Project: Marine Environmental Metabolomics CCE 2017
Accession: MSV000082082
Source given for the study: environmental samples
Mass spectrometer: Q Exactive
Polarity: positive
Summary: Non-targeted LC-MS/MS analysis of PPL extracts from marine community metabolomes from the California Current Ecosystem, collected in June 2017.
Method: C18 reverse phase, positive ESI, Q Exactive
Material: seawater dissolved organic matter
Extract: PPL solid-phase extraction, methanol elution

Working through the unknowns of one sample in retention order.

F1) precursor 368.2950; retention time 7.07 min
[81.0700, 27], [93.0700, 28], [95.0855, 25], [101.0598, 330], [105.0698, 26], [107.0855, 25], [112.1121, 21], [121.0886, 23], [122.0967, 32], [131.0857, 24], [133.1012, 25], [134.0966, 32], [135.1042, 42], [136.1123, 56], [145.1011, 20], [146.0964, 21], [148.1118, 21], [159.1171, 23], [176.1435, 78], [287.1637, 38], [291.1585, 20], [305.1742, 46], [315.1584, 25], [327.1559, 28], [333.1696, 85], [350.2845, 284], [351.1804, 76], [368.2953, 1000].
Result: Low-mass fragments fit 136.1123 C9H14N+, 134.0966 C9H12N+, 101.0598 C5H9O2+.

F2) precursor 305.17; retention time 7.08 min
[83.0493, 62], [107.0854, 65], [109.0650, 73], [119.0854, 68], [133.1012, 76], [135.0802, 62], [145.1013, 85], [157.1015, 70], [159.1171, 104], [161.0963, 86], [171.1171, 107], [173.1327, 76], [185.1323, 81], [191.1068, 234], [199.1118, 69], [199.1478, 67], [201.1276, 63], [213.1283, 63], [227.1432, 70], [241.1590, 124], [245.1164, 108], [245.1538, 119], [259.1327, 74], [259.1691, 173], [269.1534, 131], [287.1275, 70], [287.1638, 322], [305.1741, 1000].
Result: Likely calcium adduct ion: CaC13H31NO2S+. Estimated probability 0.53.

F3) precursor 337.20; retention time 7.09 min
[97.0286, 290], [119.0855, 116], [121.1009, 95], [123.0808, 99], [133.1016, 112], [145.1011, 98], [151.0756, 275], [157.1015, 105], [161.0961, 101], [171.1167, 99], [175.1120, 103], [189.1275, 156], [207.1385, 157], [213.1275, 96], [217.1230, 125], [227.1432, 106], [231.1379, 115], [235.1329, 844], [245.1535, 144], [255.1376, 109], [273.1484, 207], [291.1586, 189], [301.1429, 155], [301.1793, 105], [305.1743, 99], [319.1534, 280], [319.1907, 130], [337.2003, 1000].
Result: Low-mass fragments fit 151.0756 C9H11O2+, 119.0855 C9H11+, 97.0286 C5H5O2+.

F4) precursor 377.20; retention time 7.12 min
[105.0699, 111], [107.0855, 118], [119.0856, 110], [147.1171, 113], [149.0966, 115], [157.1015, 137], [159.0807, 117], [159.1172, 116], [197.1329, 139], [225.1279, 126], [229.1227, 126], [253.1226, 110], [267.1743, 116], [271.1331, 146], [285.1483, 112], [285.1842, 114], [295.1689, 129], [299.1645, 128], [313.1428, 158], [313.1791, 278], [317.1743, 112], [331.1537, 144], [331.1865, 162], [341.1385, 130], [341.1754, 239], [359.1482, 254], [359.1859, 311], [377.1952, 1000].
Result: Likely calcium adduct ion: CaC17H36NO3Cl+. Estimated probability 0.52.

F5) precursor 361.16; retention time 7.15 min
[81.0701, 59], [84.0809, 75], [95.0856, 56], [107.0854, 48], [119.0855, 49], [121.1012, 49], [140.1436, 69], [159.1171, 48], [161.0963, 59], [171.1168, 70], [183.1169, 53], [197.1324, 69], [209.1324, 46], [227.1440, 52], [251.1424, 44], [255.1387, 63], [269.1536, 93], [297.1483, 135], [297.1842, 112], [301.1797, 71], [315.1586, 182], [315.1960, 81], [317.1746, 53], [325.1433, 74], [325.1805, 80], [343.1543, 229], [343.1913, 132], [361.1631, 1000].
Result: Likely calcium adduct ion: CaC15H31NO4S+. Estimated probability 0.56.

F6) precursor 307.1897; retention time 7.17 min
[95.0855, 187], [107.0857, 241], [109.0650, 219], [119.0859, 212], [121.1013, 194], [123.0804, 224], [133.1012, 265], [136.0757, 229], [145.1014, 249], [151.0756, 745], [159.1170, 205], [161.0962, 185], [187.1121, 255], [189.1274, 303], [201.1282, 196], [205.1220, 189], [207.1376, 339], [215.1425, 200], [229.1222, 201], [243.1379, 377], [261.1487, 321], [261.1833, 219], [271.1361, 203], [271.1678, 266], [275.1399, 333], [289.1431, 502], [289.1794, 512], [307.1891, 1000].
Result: Low-mass fragments fit 151.0756 C9H11O2+, 123.0804 C8H11O+, 107.0857 C8H11+.

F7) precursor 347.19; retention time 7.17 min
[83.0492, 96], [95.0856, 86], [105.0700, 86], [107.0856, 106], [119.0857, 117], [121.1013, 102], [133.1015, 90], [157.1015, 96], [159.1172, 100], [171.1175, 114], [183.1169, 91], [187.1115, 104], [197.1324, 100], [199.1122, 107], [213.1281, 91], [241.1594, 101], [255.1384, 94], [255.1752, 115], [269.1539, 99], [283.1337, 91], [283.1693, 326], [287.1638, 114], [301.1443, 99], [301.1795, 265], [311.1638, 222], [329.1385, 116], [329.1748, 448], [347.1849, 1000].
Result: Low-mass fragments fit 171.1175 C13H15+, 119.0857 C9H11+, 107.0856 C8H11+.

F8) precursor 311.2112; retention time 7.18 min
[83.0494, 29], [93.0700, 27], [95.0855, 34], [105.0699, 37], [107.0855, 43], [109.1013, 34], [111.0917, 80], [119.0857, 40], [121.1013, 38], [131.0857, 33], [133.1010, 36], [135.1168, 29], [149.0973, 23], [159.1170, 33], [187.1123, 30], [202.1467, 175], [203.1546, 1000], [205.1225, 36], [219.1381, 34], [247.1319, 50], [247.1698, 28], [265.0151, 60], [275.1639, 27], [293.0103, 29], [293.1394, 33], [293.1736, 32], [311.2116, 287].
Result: Low-mass fragments fit 111.0917 C6H11N2+.

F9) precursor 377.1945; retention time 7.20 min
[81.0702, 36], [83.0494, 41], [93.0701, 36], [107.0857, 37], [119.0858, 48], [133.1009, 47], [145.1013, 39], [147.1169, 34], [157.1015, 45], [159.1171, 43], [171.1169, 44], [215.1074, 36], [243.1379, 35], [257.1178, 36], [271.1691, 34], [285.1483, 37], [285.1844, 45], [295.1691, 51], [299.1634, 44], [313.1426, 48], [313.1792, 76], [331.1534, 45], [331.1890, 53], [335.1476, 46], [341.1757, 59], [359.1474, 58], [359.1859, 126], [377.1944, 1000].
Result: Low-mass fragments fit 171.1169 C13H15+, 119.0858 C9H11+, 83.0494 C5H7O+.

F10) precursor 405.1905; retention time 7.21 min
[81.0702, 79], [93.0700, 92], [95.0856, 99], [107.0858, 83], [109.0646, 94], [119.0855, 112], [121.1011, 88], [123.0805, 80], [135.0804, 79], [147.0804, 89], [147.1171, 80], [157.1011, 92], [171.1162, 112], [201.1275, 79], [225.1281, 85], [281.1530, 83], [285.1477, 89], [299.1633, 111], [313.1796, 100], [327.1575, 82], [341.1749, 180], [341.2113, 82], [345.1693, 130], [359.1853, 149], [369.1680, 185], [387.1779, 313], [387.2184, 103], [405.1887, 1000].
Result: Low-mass fragments fit 119.0855 C9H11+, 109.0646 C7H9O+, 95.0856 C7H11+.

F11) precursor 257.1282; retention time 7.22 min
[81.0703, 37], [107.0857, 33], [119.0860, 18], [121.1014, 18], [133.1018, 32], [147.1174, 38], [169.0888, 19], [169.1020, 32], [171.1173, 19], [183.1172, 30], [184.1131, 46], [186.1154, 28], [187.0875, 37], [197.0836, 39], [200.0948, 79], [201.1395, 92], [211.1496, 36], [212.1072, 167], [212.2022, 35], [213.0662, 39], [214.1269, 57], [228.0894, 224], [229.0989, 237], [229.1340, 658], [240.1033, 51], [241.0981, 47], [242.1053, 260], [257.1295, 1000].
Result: Low-mass fragments fit 147.1174 C11H15+, 81.0703 C6H9+.

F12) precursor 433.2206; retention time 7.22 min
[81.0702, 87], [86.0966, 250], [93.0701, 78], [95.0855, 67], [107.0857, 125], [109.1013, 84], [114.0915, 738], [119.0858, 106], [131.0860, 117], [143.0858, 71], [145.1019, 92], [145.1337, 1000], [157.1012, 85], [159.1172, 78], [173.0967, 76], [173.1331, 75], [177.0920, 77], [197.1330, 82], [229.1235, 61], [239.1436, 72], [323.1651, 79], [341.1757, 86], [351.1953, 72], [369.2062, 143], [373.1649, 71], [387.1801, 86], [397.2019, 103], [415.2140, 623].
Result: Low-mass fragments fit 145.1337 C7H17N2O+, 114.0915 C6H12NO+, 86.0966 C5H12N+.

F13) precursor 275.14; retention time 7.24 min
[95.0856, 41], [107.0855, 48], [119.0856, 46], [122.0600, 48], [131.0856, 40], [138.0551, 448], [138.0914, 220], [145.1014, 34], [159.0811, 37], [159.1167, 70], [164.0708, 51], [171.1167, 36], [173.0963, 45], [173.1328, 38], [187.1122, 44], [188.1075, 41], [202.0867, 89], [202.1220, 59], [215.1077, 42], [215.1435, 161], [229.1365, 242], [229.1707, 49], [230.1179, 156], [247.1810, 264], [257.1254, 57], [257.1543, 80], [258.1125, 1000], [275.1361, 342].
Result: Low-mass fragments fit 138.0914 C8H12NO+, 138.0551 C7H8NO2+.

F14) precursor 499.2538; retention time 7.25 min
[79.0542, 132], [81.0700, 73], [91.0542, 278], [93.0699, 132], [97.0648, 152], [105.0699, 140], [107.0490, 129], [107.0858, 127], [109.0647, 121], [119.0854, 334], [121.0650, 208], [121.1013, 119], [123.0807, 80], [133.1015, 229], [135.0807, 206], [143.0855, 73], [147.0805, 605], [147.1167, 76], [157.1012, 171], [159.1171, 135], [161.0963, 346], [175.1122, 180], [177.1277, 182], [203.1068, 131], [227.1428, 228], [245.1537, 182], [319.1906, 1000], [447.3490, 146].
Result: Low-mass fragments fit 121.0650 C8H9O+, 119.0854 C9H11+, 91.0542 C7H7+.

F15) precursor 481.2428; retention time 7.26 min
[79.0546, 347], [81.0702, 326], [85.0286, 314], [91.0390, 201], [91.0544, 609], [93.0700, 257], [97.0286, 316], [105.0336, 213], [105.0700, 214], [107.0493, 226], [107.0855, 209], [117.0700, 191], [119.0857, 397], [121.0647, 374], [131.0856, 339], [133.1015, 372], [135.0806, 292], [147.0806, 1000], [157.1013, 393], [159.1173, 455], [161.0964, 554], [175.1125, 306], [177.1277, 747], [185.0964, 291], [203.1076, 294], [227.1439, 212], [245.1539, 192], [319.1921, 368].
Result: Low-mass fragments fit 121.0647 C8H9O+, 119.0857 C9H11+, 91.0544 C7H7+.

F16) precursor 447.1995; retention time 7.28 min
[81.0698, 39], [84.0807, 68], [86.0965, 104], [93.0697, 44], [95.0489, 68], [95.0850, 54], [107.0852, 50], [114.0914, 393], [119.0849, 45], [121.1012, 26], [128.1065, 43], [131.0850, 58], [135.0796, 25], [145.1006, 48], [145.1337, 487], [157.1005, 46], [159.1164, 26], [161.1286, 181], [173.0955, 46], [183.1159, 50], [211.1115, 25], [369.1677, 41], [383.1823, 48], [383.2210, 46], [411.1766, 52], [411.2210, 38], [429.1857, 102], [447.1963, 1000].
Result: Low-mass fragments fit 161.1286 C7H17N2O2+, 145.1337 C7H17N2O+, 114.0914 C6H12NO+.

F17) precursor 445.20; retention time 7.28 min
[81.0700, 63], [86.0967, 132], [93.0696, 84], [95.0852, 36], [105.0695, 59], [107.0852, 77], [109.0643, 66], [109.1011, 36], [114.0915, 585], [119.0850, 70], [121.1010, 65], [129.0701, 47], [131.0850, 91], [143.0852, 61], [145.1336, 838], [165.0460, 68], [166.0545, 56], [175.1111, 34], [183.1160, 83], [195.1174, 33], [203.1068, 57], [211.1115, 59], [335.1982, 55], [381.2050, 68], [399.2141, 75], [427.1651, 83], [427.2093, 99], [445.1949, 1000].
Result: Low-mass fragments fit 145.1336 C7H17N2O+, 114.0915 C6H12NO+, 86.0967 C5H12N+.

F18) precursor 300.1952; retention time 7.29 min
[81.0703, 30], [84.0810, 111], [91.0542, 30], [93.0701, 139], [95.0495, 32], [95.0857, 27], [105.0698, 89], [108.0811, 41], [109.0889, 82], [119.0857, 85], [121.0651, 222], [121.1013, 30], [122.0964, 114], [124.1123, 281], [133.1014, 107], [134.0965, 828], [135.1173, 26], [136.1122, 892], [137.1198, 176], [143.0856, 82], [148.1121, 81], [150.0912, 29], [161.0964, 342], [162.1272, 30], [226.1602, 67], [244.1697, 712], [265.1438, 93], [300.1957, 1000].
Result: Low-mass fragments fit 136.1122 C9H14N+, 134.0965 C9H12N+, 124.1123 C8H14N+.

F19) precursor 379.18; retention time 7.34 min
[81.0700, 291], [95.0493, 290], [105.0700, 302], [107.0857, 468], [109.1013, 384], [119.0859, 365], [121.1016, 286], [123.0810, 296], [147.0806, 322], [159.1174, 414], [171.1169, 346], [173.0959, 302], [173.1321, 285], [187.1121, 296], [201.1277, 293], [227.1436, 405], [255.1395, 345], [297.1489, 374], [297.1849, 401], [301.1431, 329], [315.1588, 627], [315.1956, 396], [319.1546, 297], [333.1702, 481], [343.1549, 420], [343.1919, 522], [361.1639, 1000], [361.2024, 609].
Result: Low-mass fragments fit 119.0859 C9H11+, 109.1013 C8H13+, 107.0857 C8H11+.
